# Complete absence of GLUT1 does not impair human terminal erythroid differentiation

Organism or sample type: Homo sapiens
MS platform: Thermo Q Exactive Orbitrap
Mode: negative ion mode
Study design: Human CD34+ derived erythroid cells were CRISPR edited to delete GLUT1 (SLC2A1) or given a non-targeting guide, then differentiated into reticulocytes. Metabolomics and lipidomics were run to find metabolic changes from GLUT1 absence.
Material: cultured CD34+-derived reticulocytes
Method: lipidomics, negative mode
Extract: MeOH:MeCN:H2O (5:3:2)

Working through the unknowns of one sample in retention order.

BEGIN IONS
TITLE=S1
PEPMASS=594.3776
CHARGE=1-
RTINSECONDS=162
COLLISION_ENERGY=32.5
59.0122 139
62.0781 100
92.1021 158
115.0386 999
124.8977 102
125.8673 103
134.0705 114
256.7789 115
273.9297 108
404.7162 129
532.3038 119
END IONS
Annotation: Tentative composition C29H57NO9P-. Another ion of the same compound would help confirm this.
Peak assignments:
- 115.0386 C5H7O3-
- 532.3038 C26H47NO8P- loss of C3H10O

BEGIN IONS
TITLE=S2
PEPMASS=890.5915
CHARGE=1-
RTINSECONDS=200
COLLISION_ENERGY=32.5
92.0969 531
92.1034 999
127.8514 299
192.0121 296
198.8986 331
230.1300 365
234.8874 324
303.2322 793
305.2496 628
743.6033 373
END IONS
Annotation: Tentative composition C50H85NO10P-. Some main peaks are unassigned, so the spectrum may be mixed.

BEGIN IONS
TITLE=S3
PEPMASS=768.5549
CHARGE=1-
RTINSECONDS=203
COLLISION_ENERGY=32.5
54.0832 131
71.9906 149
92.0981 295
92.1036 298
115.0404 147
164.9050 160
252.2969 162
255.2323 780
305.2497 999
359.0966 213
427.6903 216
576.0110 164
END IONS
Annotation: Tentative composition C43H79NO8P-.

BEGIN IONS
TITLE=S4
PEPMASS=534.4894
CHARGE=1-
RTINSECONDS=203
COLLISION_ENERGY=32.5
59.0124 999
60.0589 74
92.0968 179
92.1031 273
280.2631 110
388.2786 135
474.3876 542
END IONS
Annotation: Tentative composition C34H64NO3-. Another ion of the same compound would help confirm this. Some main peaks are unassigned, so the spectrum may be mixed. The spectrum may be mixed.

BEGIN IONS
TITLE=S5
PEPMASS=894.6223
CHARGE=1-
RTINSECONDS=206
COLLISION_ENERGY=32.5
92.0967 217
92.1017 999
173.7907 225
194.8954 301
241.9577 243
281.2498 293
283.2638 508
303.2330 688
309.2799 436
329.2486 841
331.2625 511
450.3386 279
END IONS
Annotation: Tentative composition C50H89NO10P-.

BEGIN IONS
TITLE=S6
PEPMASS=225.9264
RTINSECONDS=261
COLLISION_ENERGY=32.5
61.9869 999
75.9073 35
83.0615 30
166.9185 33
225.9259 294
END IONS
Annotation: Likely inorganic or metal-containing ion.

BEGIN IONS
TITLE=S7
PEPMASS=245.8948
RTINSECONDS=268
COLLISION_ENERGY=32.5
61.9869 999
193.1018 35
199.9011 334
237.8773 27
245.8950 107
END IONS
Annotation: Likely inorganic or metal-containing ion.
